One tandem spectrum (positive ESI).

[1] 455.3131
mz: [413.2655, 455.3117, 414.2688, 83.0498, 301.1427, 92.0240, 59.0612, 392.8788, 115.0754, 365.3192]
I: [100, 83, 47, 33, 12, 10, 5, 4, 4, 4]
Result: Tentative composition C27H44NaO4+. Retention time: 558 s.

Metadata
Organism or sample type: Homo sapiens
Mass spectrometer: Q-Exactive MS
Study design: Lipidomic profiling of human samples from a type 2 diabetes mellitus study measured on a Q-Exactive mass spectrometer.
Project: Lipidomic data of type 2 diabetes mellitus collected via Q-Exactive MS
